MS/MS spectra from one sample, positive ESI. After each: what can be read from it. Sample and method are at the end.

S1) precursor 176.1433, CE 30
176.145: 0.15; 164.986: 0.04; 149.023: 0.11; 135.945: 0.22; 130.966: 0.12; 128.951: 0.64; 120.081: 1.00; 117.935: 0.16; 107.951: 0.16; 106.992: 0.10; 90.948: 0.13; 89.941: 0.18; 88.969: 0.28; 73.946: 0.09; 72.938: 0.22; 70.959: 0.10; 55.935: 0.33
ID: Ion formula probably C12H18N+. The call may need more than this one scan. Much of the strong signal is not assigned to this ion. Retention time: 16.4 min.

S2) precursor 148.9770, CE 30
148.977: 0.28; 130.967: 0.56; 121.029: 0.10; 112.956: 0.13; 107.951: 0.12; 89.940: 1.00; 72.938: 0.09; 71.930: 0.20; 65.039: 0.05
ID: Likely inorganic or metal-containing ion. The spectrum may be mixed. Retention time: 16.4 min.

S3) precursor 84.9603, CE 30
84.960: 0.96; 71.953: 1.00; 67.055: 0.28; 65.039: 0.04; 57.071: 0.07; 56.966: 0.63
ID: Likely inorganic or metal-containing ion. Retention time: 16.4 min.

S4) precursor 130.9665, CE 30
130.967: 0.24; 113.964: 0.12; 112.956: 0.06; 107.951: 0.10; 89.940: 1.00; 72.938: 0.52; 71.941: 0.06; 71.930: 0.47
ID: Likely inorganic or metal-containing ion. Retention time: 16.4 min.

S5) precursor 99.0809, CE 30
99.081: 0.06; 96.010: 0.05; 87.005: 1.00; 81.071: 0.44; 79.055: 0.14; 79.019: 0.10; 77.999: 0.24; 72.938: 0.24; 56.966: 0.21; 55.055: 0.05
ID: Ion formula C6H11O+; adduct and structure open. Much of the strong signal is not assigned to this ion. The spectrum may be mixed. Retention time: 16.4 min.

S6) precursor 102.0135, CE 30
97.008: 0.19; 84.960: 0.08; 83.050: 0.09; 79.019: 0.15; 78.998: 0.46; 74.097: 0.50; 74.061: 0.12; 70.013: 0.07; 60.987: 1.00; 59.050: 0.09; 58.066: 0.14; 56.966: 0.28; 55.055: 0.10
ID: No annotation. Retention time: 16.4 min.

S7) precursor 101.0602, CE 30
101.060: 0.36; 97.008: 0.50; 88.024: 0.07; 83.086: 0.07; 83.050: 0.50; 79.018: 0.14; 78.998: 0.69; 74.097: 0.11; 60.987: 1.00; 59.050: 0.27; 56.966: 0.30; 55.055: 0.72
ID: Ion C5H9O2+, likely [M+H]+ of C5H8O2; structure open. Much of the strong signal is not assigned to this ion. Retention time: 16.4 min.

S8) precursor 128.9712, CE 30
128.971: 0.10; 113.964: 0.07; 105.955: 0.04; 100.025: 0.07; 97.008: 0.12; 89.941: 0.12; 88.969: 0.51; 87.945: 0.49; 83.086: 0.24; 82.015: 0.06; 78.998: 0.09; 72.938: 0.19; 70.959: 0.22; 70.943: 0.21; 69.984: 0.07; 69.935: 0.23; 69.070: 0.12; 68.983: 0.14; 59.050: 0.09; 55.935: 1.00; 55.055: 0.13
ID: Unassigned. The spectrum may be mixed. Retention time: 16.4 min.

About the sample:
Source: Homo sapiens
Acquired on: Thermo Q Exactive Orbitrap
Run details: time: 24 h; treatment: normoxia (control); method: positive mode, reversed phase; strain: 5637 bladder cancer cell line; material: cultured cells; sample source: 5637 cells
Data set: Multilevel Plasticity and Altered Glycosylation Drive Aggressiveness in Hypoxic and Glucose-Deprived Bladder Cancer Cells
